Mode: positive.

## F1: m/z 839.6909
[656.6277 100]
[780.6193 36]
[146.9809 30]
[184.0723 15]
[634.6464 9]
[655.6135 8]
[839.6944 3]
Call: Likely formula C47H97N2O6P ([M+Na]+, ion C47H97N2NaO6P+). Likely class: Sphingolipids. Elutes at 3566 s.
Fragment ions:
146.9809 C2H5NaO4P+
634.6464 C42H84NO2+
656.6277 C42H83NNaO2+
780.6193 C44H88NNaO6P+ (C3H9N lost)
839.6944 C47H97N2NaO6P+ precursor

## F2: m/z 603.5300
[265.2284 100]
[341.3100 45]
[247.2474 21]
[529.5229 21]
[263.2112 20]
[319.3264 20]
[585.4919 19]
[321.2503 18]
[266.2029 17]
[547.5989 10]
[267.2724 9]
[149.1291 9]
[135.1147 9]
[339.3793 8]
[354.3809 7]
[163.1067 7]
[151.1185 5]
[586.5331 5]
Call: Ion formula C39H71O4+; adduct and structure open. This scan alone may not settle the call. Elutes at 3554 s.

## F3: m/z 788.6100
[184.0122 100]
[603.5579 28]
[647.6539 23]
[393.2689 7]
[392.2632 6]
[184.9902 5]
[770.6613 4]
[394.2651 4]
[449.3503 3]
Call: Tentatively the lipid PC 36:1 (C44H86NO8P, [M+H]+). This scan alone may not settle the call. Elutes at 3595 s.

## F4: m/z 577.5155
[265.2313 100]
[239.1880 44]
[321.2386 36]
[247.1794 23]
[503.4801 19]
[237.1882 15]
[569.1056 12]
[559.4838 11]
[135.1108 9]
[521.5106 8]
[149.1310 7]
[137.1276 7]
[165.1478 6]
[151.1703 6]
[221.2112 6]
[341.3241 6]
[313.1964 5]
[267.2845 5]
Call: Ion formula C37H69O4+; adduct and structure open. This scan alone may not settle the call. Elutes at 3539 s.

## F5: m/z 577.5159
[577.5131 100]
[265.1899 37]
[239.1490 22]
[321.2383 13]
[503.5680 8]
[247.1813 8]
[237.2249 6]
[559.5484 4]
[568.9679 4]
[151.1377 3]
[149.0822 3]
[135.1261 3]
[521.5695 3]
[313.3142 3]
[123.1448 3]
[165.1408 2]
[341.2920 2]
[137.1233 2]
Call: Ion formula C37H69O4+; adduct and structure open. This scan alone may not settle the call. Elutes at 3604 s.

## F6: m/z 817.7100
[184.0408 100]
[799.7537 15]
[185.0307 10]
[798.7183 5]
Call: Ion formula probably C47H98N2O6P+. This ion alone may not settle the call. Elutes at 3544 s.

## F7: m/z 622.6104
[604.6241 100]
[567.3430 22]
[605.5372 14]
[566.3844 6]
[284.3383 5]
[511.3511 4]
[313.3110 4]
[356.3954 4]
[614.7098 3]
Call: Ion formula C40H80NO3+; adduct and structure open. This scan alone may not settle the call. Much of the strong signal is not assigned to this ion. Elutes at 3508 s.

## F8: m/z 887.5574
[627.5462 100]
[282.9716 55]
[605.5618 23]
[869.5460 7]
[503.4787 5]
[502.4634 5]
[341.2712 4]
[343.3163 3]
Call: Tentatively the lipid PI 38:4 (C47H83O13P, [M+H]+). This scan alone may not settle the call. Elutes at 3552 s.
Fragment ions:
503.4787 C34H63O2+
869.5460 C47H82O12P+ (H2O lost)

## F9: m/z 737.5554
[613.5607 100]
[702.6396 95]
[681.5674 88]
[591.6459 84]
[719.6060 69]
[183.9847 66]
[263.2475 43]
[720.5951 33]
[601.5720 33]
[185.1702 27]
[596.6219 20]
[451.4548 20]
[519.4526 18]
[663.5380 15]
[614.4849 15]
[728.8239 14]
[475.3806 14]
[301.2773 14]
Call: Ion formula probably C42H78N2O6P+. This scan alone may not settle the call. Elutes at 3541 s.

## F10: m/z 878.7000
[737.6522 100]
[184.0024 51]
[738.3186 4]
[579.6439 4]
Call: Ion formula probably C49H98N3NaO6P+. This ion alone may not settle the call. Elutes at 3524 s.

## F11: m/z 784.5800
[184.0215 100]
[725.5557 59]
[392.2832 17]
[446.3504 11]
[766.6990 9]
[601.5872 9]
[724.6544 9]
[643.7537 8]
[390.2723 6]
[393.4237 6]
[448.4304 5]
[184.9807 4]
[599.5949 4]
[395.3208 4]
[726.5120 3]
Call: Ion formula probably C44H83NO8P+. Elutes at 3555 s.

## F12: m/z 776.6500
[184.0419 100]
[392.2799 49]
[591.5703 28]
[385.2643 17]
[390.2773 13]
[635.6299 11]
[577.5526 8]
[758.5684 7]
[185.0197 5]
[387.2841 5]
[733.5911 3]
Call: Tentatively the lipid PC O-36:0 (C44H90NO7P, [M+H]+). This scan alone may not settle the call. Elutes at 3584 s.
Fragment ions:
185.0197 C4H10O6P+
577.5526 C38H73O3+
635.6299 C42H83O3+

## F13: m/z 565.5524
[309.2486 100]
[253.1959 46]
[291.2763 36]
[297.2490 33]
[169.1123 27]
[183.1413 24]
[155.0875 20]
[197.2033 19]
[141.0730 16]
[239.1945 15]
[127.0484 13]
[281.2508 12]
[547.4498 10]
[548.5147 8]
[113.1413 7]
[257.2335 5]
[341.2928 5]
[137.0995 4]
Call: Ion formula probably C37H73O3+. This ion alone may not settle the call. Much of the strong signal is not assigned to this ion. Elutes at 3606 s.

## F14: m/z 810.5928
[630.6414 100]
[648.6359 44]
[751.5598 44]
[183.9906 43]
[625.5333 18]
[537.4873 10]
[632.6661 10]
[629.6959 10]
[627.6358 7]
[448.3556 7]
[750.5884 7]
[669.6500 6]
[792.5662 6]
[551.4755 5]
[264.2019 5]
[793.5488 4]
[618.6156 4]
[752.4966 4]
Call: Ion formula probably C46H85NO8P+. This scan alone may not settle the call. Elutes at 3578 s.
Fragment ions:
183.9906 C7H5O4P+•
537.4873 C37H63NO+•
551.4755 C31H68O5P+
618.6156 C41H80NO2+
625.5333 C45H69O+
751.5598 C44H80O7P+ (C2H5NO lost)

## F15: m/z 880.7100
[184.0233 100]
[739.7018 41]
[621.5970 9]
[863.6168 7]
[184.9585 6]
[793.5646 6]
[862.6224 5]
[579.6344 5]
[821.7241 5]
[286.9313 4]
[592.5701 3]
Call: Ion formula probably C52H99NO7P+. Elutes at 3533 s.

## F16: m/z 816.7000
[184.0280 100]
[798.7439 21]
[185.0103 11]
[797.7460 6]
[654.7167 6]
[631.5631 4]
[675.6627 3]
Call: Tentatively the lipid SM 42:1;O2 (C47H96N2O6P, [M]+). The selected precursor is its M+1 isotope peak. Elutes at 3557 s.

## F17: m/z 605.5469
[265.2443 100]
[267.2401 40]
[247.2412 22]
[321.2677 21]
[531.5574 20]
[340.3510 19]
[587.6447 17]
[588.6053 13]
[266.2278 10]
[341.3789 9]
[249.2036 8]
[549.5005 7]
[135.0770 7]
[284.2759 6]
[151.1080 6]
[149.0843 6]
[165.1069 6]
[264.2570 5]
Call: Ion formula probably C39H73O4+. Elutes at 3546 s.

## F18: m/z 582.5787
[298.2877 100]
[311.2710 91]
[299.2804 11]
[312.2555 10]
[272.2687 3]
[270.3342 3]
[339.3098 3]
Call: Ion formula probably C37H76NO3+. Elutes at 3603 s.

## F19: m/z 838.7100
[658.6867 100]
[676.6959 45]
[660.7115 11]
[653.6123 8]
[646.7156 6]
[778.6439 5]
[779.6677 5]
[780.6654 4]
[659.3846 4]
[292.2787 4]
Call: Ion formula C50H96NO8+; adduct and structure open. This scan alone may not settle the call. Elutes at 3597 s.

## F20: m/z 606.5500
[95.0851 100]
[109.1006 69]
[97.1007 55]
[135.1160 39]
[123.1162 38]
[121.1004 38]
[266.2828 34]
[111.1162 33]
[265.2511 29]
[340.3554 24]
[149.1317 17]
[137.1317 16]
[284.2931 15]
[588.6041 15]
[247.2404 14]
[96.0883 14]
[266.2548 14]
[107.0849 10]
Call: By mass alone: 149.1317 C11H17+, 137.1317 C10H17+, 135.1160 C10H15+, 123.1162 C9H15+, 121.1004 C9H13+, 111.1162 C8H15+, 109.1006 C8H13+, 107.0849 C8H11+, 97.1007 C7H13+, 95.0851 C7H11+. Elutes at 3535 s.

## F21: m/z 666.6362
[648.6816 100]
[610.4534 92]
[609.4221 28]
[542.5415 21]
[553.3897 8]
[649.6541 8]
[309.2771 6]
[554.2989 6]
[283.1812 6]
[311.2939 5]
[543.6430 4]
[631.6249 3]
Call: Ion formula probably C42H84NO4+. Much of the strong signal is not assigned to this ion. Elutes at 3564 s.

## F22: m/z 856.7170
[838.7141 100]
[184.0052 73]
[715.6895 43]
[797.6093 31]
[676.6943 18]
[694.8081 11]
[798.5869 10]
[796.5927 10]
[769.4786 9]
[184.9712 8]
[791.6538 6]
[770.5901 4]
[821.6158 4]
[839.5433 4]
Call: Ion formula probably C50H98NO9+. This scan alone may not settle the call. Elutes at 3592 s.

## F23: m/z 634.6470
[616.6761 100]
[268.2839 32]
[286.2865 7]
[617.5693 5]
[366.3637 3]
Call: Ion formula C42H84NO2+; adduct and structure open. This scan alone may not settle the call. Much of the strong signal is not assigned to this ion. Elutes at 3591 s.

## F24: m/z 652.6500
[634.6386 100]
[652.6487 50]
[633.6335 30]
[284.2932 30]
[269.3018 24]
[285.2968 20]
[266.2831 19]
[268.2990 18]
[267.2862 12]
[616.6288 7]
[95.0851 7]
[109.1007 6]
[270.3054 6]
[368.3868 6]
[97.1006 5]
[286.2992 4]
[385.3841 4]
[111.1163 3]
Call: Precursor loses H2O to 634.6386. By mass alone: 109.1007 C8H13+, 97.1006 C7H13+, 95.0851 C7H11+. Elutes at 3529 s.

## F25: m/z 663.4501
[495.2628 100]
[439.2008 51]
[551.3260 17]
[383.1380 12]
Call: Likely Tris(2,4-di-tert-butylphenyl)phosphate, CC(C)(C)c1ccc(OP(=O)(Oc2ccc(C(C)(C)C)cc2C(C)(C)C)Oc2ccc(C(C)(C)C)cc2C(C)(C)C)c(C(C)(C)C)c1 or a close isomer (C42H63O4P, [M+H]+). Likely class: Organic phosphoric acids and derivatives. Elutes at 3581 s.
Fragment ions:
383.1380 C22H24O4P+
439.2008 C26H32O4P+
495.2628 C30H40O4P+
551.3260 C34H48O4P+
Structure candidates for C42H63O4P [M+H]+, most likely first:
0.43 Tris(2,4-di-tert-butylphenyl)phosphate, CC(C)(C)c1ccc(OP(=O)(Oc2ccc(C(C)(C)C)cc2C(C)(C)C)Oc2ccc(C(C)(C)C)cc2C(C)(C)C)c(C(C)(C)C)c1
0.03 tris(3,5-ditert-butylphenyl) phosphate, CC(C)(C)c1cc(OP(=O)(Oc2cc(C(C)(C)C)cc(C(C)(C)C)c2)Oc2cc(C(C)(C)C)cc(C(C)(C)C)c2)cc(C(C)(C)C)c1
0.54 something else

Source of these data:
Species: Homo sapiens
Instrument: LTQ Orbitrap Velos
Preparation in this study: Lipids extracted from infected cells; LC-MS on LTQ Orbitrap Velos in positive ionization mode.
This injection: time: 36 h post-infection; dose: MOI 5; method: lipidomics, positive ionization, LTQ Orbitrap Velos; material: cells; strain: 2B4; treatment: mock infection
Dataset: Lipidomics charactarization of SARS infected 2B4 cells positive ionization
Keywords: proteomics
Repository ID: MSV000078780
